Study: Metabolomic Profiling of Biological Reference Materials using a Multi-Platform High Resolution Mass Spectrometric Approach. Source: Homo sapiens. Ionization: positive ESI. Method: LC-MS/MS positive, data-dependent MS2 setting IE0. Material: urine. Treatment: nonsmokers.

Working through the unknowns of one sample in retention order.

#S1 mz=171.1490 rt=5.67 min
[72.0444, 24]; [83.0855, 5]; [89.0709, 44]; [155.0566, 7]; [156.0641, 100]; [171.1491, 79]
Composition C9H19N2O+; not identified further.

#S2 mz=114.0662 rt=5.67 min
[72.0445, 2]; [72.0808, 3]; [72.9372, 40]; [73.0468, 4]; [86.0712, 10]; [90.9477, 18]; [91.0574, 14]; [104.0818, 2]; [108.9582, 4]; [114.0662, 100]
Composition C4H8N3O+; not identified further. Possibly formed in the source.

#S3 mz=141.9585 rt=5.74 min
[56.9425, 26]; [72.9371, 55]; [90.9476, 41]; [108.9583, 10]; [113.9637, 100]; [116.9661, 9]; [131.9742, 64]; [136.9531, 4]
Likely inorganic or metal-containing ion. (p = 0.80)

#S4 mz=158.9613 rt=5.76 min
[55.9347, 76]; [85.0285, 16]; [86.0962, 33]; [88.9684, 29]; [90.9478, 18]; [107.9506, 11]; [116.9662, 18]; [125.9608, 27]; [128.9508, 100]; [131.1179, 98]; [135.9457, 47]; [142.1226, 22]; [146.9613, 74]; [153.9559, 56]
Likely inorganic or metal-containing ion. (p = 0.80)

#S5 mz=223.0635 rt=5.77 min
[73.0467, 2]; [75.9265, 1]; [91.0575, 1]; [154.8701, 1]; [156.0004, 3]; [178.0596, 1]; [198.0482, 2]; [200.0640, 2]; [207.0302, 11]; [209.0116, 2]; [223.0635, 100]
Likely siloxane background ion. (p = 0.95)

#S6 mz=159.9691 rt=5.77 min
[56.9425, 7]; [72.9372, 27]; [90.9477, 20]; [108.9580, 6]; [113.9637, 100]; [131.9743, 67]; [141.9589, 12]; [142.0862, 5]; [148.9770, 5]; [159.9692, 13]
Likely inorganic or metal-containing ion. (p = 0.80)

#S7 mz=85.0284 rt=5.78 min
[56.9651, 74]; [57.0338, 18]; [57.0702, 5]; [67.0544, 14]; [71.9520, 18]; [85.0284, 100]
Likely formula C4H4O2 ([M+H]+, ion C4H5O2+).

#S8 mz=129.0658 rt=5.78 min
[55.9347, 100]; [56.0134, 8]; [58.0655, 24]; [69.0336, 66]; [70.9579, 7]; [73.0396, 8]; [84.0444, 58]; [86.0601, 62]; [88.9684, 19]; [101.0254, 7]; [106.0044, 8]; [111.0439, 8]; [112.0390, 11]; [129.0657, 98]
Composition C5H9N2O2+; not identified further. (p = 1.00).
Peaks:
  129.0657 C5H9N2O2+ precursor
  112.0390 C5H6NO2+ (loss of NH3)
  86.0601 C4H8NO+ (loss of HNCO)
  84.0444 C4H6NO+ (loss of CH3NO)
  73.0396 C2H5N2O+ (loss of C3H4O)
  69.0336 C4H5O+ (loss of CH4N2O)
  58.0655 C3H8N+ (loss of C2HNO2)
  56.0134 C2H2NO+ (loss of C3H7NO)
